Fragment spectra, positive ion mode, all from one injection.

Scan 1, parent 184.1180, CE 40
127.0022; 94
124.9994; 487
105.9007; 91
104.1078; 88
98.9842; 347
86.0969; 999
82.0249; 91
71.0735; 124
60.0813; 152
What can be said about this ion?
No confident match or formula. The spectrum may be mixed. It comes off at 692 s.

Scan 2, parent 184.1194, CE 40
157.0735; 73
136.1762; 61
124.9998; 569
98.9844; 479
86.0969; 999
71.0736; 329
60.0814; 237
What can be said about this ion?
Unknown. The spectrum may be mixed. It comes off at 696 s.

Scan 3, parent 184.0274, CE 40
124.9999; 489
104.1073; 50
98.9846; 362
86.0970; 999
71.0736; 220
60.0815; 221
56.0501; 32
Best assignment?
No confident match or formula. The spectrum may be mixed. It comes off at 698 s.

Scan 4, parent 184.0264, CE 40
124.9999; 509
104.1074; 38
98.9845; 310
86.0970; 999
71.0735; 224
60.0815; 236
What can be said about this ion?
Unknown. The spectrum may be mixed. It comes off at 699 s.

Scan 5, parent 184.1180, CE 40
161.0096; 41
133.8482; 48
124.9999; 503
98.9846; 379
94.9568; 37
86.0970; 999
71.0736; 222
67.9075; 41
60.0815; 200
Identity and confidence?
Unknown. The spectrum may be mixed. It comes off at 699 s.

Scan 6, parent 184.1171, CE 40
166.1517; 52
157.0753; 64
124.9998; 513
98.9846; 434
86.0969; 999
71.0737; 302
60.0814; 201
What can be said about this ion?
Unassigned. The spectrum may be mixed. It comes off at 706 s.

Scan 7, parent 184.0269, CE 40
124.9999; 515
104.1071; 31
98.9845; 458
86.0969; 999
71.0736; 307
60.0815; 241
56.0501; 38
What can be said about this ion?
No confident match or formula. The spectrum may be mixed. It comes off at 716 s.

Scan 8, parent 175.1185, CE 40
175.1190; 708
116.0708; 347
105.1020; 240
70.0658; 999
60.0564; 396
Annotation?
Tentatively Arginine, NC(N)=NCCCC(N)C(=O)O or a related isomer (C6H14N4O2, [M+H]+). Class: Carboxylic acids and derivatives. It comes off at 1174 s.
Assigned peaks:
  175.1190 = precursor
  116.0708 = C5H10NO2+ loss of CH5N3
  105.1020 = C4H13N2O+ loss of C2H2N2O
  70.0658 = C4H8N+ loss of C2H7N3O2
Structure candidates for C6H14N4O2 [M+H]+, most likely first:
  Arginine, NC(N)=NCCCC(N)C(=O)O, p=0.44
  other, p=0.56

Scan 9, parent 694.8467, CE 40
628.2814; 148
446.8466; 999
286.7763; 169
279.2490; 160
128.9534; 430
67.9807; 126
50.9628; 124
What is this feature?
Reads as inorganic or metal-containing ion. It comes off at 1484 s.

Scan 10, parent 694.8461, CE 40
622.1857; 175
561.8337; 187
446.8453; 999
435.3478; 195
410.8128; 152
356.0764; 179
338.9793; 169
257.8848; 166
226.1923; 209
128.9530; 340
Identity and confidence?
Reads as inorganic or metal-containing ion. It comes off at 1486 s.

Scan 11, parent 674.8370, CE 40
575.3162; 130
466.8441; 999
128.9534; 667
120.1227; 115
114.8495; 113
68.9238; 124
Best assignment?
Reads as inorganic or metal-containing ion. It comes off at 1488 s.

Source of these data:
Acquired on: Thermo Q Exactive Orbitrap
Run details: run type: medium control; material: DMEM with 10% fetal bovine serum; group: VEH; chromatography: HILIC; SeQuant ZIC-pHILIC 5um polymer, 150x2.1mm
Title: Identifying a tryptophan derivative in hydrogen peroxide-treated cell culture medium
